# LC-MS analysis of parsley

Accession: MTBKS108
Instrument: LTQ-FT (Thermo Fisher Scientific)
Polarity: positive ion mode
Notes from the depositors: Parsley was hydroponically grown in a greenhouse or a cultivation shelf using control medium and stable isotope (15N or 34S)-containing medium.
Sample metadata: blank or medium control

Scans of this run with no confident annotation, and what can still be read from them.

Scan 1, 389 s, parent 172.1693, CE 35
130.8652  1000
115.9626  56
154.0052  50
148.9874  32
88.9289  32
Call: Ion formula probably C10H22NO+. Much of the strong signal is not assigned to this ion. The spectrum may be mixed.

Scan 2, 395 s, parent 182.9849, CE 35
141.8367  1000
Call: Reads as inorganic or metal-containing ion.

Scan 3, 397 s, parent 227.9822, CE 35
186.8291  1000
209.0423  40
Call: Reads as inorganic or metal-containing ion. This scan alone may not settle the call. The spectrum may be mixed.

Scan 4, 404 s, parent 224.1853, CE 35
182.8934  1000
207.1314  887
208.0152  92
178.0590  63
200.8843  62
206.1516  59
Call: Ion formula probably C10H26NO4+. This ion alone may not settle the call. Much of the strong signal is not assigned to this ion. The spectrum may be mixed.

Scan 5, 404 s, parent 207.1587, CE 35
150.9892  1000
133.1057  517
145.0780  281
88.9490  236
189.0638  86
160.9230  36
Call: Ion formula probably C10H23O4+. This scan alone may not settle the call. Much of the strong signal is not assigned to this ion. The spectrum may be mixed.

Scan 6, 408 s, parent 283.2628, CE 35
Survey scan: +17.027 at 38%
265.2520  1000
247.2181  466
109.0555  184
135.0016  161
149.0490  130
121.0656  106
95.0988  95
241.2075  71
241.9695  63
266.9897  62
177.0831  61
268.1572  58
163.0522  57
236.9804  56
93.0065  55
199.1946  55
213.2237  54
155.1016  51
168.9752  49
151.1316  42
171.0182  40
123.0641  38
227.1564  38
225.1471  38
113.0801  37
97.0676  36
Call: A weak lead: FA 18:1, C18H34O2, [M+H]+.

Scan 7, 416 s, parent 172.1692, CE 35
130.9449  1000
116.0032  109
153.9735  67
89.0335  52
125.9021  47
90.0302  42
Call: Ion formula probably C10H22NO+. This scan alone may not settle the call. Much of the strong signal is not assigned to this ion.

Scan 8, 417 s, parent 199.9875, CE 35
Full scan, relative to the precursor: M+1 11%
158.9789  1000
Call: Reads as inorganic or metal-containing ion. This scan alone may not settle the call.

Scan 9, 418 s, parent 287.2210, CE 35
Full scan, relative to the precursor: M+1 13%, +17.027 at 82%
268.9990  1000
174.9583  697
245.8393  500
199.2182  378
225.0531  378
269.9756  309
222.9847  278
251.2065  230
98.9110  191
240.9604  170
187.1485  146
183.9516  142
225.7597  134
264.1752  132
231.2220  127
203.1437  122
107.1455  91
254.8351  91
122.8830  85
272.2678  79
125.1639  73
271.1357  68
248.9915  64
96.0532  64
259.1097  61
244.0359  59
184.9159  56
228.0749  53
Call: Ion formula probably C16H31O4+. Much of the strong signal is not assigned to this ion.

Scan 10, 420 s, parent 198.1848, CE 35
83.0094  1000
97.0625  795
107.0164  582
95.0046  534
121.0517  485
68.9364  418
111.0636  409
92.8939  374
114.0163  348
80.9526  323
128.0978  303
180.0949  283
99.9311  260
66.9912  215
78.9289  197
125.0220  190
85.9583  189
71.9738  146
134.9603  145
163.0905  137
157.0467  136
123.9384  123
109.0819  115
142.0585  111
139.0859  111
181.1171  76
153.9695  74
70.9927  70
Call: Ion formula probably C12H24NO+. Much of the strong signal is not assigned to this ion.

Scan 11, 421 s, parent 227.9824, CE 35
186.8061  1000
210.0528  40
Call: Reads as inorganic or metal-containing ion. This scan alone may not settle the call.

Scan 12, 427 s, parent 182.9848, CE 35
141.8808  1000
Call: Reads as inorganic or metal-containing ion.

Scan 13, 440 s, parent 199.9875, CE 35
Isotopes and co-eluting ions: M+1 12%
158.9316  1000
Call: Reads as inorganic or metal-containing ion. This scan alone may not settle the call.

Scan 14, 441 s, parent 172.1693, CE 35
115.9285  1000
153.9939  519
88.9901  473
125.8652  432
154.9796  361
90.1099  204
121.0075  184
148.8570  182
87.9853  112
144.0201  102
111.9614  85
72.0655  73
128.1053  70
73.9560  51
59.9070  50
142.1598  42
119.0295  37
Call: Ion formula probably C10H22NO+. This scan alone may not settle the call. Much of the strong signal is not assigned to this ion.

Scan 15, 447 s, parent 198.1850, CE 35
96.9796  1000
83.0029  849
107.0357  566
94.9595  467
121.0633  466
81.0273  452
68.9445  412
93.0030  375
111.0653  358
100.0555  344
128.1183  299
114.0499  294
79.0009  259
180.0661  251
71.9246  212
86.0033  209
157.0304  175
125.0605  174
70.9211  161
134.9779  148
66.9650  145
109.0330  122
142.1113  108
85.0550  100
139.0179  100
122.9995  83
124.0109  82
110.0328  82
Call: Ion formula probably C12H24NO+. Much of the strong signal is not assigned to this ion.

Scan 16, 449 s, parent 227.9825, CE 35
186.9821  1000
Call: Reads as inorganic or metal-containing ion. This scan alone may not settle the call.

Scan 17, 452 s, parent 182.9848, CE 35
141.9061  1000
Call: Reads as inorganic or metal-containing ion. This scan alone may not settle the call.

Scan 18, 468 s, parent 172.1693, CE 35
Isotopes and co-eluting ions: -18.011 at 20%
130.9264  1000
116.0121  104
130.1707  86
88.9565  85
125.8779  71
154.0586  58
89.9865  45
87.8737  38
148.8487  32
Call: Ion formula probably C10H22NO+. Much of the strong signal is not assigned to this ion.

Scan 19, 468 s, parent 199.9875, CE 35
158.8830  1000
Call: Reads as inorganic or metal-containing ion. This scan alone may not settle the call.
